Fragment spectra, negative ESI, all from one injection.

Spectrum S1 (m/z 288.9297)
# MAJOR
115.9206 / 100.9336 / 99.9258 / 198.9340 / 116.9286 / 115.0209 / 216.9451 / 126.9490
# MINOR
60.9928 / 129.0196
Likely inorganic or metal-containing ion. Confidence 0.80. RT 293 s. CE 40.

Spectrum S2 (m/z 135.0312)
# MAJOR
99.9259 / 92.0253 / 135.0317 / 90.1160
Ion formula probably C5H3N4O-. The spectrum may be mixed. RT 293 s. CE 40.

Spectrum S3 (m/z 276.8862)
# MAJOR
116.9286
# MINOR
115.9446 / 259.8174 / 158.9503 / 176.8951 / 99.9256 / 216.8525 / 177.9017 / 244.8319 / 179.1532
Likely inorganic or metal-containing ion. Confidence 0.80. RT 293 s. CE 40.

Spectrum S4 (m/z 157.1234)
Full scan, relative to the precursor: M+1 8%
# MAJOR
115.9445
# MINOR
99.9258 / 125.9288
Ion formula probably C9H17O2-. Some main peaks are unassigned, so the spectrum may be mixed. RT 294 s. CE 40.

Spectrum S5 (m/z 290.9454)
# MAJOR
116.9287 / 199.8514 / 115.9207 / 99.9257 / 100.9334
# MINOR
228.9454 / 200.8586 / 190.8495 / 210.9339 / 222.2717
Likely inorganic or metal-containing ion. Confidence 0.80. RT 296 s. CE 40.

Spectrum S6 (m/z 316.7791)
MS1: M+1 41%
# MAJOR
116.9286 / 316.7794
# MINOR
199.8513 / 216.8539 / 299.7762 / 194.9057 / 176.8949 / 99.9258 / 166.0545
Likely inorganic or metal-containing ion. Confidence 0.80. RT 300 s. CE 40.

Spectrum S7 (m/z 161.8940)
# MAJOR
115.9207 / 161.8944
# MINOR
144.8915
Likely inorganic or metal-containing ion. Confidence 0.80. The spectrum may be mixed. RT 304 s. CE 40.

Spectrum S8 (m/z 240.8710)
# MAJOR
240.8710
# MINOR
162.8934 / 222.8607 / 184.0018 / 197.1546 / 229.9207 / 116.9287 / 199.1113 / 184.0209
Likely inorganic or metal-containing ion. Confidence 0.80. The spectrum may be mixed. RT 305 s. CE 40.

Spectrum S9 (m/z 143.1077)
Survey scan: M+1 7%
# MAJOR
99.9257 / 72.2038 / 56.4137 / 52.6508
Ion formula probably C8H15O2-. A better scan would help confirm this. Some main peaks are unassigned, so the spectrum may be mixed. RT 308 s. CE 40.

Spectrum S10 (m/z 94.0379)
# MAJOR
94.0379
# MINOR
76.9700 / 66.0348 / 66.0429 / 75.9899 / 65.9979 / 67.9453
Losses from the precursor: CO to 66.0429. RT 308 s. CE 40.

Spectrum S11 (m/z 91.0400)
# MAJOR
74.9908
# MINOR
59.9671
Ion formula probably C3H7O3-. Some main peaks are unassigned, so the spectrum may be mixed. The spectrum may be mixed. RT 309 s. CE 40.

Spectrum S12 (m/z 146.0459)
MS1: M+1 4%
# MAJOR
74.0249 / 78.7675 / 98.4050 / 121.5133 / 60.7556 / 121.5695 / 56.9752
Ion formula C5H8NO4-; adduct and structure open. A better scan would help confirm this. RT 311 s. CE 40.

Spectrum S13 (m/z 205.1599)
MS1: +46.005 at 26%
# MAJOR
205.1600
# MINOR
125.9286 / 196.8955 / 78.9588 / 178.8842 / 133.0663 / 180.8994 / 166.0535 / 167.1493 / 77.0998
Ion formula probably C14H21O-. The call may need more than this one scan. RT 311 s. CE 40.

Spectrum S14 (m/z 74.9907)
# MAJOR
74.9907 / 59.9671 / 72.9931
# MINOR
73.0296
C2H3OS-; most likely C2H4OS as [M-H]-. No structure assigned. Confidence 0.87. The spectrum may be mixed. RT 314 s. CE 40.
Structure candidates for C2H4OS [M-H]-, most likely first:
  Thioacetic acid, CC(=O)S: 43%
  other: 57%

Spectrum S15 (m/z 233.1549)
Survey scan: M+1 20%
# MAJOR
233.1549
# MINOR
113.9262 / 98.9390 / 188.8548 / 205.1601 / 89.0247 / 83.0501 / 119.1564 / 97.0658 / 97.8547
Ion formula probably C15H21O2-. RT 316 s. CE 40.

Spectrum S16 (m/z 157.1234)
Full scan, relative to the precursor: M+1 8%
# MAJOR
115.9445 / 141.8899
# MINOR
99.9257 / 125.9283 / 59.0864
Ion formula C9H17O2-; adduct and structure open. A better scan would help confirm this. Some main peaks are unassigned, so the spectrum may be mixed. RT 316 s. CE 40.

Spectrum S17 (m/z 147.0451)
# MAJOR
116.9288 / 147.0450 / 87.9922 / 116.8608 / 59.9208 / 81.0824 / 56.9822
Ion formula probably C9H7O2-. Some main peaks are unassigned, so the spectrum may be mixed. The spectrum may be mixed. RT 316 s. CE 40.

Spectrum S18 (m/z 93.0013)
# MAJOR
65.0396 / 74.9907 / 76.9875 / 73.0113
Ion formula probably C2H5O2S-. This ion alone may not settle the call. The spectrum may be mixed. RT 318 s. CE 40.

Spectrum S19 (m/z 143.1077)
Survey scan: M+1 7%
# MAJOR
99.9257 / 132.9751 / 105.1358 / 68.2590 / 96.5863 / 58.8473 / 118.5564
Ion formula probably C8H15O2-. Some main peaks are unassigned, so the spectrum may be mixed. RT 319 s. CE 40.

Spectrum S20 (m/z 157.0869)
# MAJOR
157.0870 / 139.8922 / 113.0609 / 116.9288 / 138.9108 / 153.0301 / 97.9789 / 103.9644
C8H13O3-; most likely C8H14O3 as [M-H]-. No structure assigned. The spectrum may be mixed. RT 319 s. CE 40.

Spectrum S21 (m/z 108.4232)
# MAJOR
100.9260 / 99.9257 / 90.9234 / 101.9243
Likely inorganic or metal-containing ion. Confidence 0.80. RT 320 s. CE 40.

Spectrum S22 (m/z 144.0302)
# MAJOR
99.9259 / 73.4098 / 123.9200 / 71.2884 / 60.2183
Ion formula probably C5H6NO4-. A better scan would help confirm this. Some main peaks are unassigned, so the spectrum may be mixed. The spectrum may be mixed. RT 320 s. CE 40.

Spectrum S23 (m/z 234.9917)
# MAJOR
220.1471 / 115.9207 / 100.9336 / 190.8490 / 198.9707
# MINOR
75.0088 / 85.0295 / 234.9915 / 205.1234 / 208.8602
Likely metal adduct ion. Confidence 0.56. The spectrum may be mixed. RT 321 s. CE 40.

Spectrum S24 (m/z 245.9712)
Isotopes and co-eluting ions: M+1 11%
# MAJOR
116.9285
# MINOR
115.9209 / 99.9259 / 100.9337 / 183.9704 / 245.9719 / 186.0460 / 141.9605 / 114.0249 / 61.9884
Likely inorganic or metal-containing ion. Confidence 0.80. RT 322 s. CE 40.

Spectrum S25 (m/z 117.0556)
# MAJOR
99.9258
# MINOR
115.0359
Ion formula probably C5H9O3-. This ion alone may not settle the call. The spectrum may be mixed. RT 322 s. CE 40.

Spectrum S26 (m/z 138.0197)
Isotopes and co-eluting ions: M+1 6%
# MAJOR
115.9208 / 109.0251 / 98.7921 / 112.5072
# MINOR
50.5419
C6H4NO3-; most likely C6H5NO3 as [M-H]-. No structure assigned. Some main peaks are unassigned, so the spectrum may be mixed. RT 322 s. CE 40.

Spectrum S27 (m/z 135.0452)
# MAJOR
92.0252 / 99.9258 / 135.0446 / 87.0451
Ion formula C8H7O2-; adduct and structure open. The spectrum may be mixed. RT 323 s. CE 40.

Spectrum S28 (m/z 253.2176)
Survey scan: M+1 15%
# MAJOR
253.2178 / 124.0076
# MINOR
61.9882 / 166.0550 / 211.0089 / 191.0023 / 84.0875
Ion formula probably C16H29O2-. RT 324 s. CE 40.

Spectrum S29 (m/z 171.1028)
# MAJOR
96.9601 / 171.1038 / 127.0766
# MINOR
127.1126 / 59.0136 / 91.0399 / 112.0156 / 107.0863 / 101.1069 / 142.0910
Ion formula probably C9H15O3-. The spectrum may be mixed. RT 324 s. CE 40.

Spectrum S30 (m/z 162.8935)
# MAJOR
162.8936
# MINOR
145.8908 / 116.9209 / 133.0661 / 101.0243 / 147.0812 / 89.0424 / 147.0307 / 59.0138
Not annotated. The spectrum may be mixed. RT 328 s. CE 40.

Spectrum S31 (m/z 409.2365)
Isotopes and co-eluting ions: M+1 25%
# MAJOR
152.9956 [C3H6O5P-] / 78.9592 [O3P-] / 229.9914 / 245.8245 / 291.2427 / 162.8938 / 86.0609
# MINOR
190.7962
A weak lead: LPA 16:0, C19H39O7P, [M-H]-. Confidence 0.61. RT 328 s. CE 40.

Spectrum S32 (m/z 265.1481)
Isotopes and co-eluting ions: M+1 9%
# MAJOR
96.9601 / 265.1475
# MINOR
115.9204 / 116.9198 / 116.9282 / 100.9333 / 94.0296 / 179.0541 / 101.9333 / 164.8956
Candidate ion formulas, none certain: C12H25O4S- (32% of fragment height). RT 330 s. CE 40.

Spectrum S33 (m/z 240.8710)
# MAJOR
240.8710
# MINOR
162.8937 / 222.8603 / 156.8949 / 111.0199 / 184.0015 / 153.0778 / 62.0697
Likely inorganic or metal-containing ion. Confidence 0.80. The spectrum may be mixed. RT 331 s. CE 40.

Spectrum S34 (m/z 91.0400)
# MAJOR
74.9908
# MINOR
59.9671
Ion formula probably C3H7O3-. Some main peaks are unassigned, so the spectrum may be mixed. The spectrum may be mixed. RT 332 s. CE 40.

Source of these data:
Acquired on: Thermo Q Exactive HF-X Orbitrap
This injection: run type: pooled QC; method: negative ion data-dependent MS/MS; material: Blood (serum); chromatography: HILIC; SeQuant ZIC- pHILIC (150 x 2.1mm,5um)
Data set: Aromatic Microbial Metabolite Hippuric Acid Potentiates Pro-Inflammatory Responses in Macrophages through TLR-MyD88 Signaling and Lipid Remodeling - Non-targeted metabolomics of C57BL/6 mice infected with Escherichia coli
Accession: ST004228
